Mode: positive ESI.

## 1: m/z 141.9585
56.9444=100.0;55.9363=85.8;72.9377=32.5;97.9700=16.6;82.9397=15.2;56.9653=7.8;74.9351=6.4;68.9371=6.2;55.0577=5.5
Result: Reads as inorganic or metal-containing ion. It comes off at 8 s.

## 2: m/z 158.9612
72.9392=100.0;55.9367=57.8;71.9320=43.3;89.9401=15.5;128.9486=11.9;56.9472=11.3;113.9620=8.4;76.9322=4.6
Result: Reads as inorganic or metal-containing ion. It comes off at 8 s.

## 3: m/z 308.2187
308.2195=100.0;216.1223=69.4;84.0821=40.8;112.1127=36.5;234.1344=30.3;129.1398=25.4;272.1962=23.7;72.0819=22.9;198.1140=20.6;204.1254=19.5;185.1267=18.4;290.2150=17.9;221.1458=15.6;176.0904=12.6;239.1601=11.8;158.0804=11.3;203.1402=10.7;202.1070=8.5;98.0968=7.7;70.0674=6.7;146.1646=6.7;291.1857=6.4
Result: Fragments with one fitting formula: 146.1646 C7H20N3+, 112.1127 C7H14N+, 98.0968 C6H12N+. No confident formula. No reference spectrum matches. It comes off at 67 s.

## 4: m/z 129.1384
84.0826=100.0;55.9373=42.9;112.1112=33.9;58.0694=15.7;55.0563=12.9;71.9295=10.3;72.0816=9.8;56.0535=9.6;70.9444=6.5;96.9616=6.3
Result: Best ion formula, uncertain: C7H17N2+. A better scan would help confirm this. Some main peaks are unassigned, so the spectrum may be mixed. It comes off at 67 s.

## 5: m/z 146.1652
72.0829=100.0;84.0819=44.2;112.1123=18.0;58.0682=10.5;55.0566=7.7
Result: Composition C7H20N3+; not identified further. A better scan would help confirm this. Some main peaks are unassigned, so the spectrum may be mixed. It comes off at 68 s.

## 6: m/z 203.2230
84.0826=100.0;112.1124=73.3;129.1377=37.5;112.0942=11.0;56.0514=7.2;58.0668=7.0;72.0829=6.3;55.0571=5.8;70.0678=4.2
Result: Composition C10H27N4+; not identified further. A better scan would help confirm this. Some main peaks are unassigned, so the spectrum may be mixed. It comes off at 68 s.

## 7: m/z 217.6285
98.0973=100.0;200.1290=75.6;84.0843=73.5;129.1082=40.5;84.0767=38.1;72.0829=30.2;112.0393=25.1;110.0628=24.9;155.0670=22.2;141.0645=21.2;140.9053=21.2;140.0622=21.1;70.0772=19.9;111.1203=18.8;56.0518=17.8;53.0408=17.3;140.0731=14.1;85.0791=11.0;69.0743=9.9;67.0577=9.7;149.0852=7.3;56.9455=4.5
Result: No confident formula. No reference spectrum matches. It comes off at 68 s.

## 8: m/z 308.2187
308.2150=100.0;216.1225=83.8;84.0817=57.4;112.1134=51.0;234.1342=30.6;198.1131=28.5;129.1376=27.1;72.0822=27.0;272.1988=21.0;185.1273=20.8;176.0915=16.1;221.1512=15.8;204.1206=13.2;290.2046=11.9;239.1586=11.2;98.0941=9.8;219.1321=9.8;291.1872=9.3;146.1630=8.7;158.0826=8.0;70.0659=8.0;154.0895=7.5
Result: Losses from the precursor: 2 H2O to 272.1988. Fragments with one fitting formula: 84.0817 C5H10N+, 70.0659 C4H8N+. No confident formula. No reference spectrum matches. It comes off at 68 s.

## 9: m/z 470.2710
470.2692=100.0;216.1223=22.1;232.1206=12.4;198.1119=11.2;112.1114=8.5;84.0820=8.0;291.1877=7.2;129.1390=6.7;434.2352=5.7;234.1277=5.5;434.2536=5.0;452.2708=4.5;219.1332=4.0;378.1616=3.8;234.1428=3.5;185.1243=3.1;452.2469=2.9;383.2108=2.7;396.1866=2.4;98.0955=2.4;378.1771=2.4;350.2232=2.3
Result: Best ion formula, uncertain: C19H40N3O10+. It comes off at 68 s.
Ranked candidates for C19H39N3O10 [M+H]+: O=C(CNCCCCNCCCNCC(=O)C(O)C(O)C(O)CO)C(O)C(O)C(O)CO: 20%; other: 80%
Peaks: 112.1114: C7H14N+; 129.1390: C7H17N2+; 198.1119: C10H16NO3+; 216.1223: C10H18NO4+; 219.1332: C9H19N2O4+; 232.1206: C13H16N2O2+•; 234.1277: C17H16N+; 378.1771: C16H28NO9+; 396.1866: C16H30NO10+; 470.2692: precursor

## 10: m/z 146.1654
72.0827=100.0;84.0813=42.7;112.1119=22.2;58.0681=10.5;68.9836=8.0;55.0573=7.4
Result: Composition C7H20N3+; not identified further. A better scan would help confirm this. Some main peaks are unassigned, so the spectrum may be mixed. It comes off at 69 s.

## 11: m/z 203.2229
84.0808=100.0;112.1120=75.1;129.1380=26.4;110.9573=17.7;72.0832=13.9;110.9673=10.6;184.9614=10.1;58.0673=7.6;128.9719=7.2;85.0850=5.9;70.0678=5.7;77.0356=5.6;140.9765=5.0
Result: Composition C10H27N4+; not identified further. A better scan would help confirm this. Some main peaks are unassigned, so the spectrum may be mixed. It comes off at 69 s.

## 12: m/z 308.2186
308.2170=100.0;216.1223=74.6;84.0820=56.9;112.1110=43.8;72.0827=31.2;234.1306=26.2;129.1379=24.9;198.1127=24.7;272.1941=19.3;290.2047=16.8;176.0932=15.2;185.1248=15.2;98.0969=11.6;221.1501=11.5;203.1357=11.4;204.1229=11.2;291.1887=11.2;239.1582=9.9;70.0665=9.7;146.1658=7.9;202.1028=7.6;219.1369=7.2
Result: Losses from the precursor: C6H10O5 to 146.1658. Fragments with one fitting formula: 146.1658 C7H20N3+, 98.0969 C6H12N+. No confident formula. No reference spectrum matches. It comes off at 69 s.

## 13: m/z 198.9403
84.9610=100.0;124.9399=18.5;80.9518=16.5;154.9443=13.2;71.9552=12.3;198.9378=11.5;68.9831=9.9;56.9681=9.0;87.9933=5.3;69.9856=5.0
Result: Reads as inorganic or metal-containing ion. It comes off at 70 s.

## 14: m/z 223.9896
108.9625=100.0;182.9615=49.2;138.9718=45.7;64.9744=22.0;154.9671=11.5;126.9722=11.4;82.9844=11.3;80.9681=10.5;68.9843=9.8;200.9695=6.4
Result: Reads as inorganic or metal-containing ion. It comes off at 70 s.

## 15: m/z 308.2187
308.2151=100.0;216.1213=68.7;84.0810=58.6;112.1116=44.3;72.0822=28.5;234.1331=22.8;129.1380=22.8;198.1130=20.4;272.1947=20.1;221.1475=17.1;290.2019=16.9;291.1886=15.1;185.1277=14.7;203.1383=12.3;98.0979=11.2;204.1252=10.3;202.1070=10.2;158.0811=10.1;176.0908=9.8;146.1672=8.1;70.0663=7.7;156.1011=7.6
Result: Losses from the precursor: C6H10O5 to 146.1672. Fragments with one fitting formula: 129.1380 C7H17N2+, 112.1116 C7H14N+, 84.0810 C5H10N+. No confident formula. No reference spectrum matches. It comes off at 70 s.

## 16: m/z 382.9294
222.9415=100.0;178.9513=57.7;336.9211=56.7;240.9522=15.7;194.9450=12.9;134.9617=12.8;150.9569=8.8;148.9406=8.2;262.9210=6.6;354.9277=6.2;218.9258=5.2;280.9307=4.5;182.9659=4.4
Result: Reads as inorganic or metal-containing ion. It comes off at 70 s.

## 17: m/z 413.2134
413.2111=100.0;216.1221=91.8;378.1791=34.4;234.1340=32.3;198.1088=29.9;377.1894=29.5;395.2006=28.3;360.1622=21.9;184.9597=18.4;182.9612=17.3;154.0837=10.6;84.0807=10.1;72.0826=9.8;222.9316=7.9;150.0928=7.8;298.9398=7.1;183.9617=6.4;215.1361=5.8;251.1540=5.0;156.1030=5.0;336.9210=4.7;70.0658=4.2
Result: Fragments with one fitting formula: 156.1030 C8H14NO2+, 84.0807 C5H10N+. No confident formula. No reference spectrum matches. It comes off at 70 s.

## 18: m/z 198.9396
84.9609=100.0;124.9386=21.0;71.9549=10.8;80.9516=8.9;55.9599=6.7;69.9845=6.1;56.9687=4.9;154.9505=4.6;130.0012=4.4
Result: Reads as inorganic or metal-containing ion. It comes off at 71 s.

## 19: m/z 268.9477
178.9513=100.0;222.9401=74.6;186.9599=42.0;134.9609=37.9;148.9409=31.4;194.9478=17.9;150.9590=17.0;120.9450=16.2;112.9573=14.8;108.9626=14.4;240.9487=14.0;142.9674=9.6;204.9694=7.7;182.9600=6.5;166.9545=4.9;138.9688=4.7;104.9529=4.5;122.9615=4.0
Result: Reads as inorganic or metal-containing ion. It comes off at 71 s.

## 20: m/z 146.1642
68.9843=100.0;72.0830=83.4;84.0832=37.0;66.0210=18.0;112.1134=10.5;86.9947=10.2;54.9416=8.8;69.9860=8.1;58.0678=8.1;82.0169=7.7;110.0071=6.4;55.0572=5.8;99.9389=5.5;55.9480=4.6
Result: Composition C7H20N3+; not identified further. Some main peaks are unassigned, so the spectrum may be mixed. It comes off at 72 s.

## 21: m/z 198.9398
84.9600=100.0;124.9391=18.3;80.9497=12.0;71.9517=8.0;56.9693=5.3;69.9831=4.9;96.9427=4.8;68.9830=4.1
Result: Reads as inorganic or metal-containing ion. It comes off at 72 s.

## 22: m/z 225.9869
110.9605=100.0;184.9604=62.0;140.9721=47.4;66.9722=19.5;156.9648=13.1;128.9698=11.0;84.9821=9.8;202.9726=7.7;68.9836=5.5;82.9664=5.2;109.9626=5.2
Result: Reads as inorganic or metal-containing ion. It comes off at 72 s.

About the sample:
Source given for the study: vinegar
Acquired on: Agilent 5977B,  TripleTOF5600
Material: commercial vinegar
Dataset: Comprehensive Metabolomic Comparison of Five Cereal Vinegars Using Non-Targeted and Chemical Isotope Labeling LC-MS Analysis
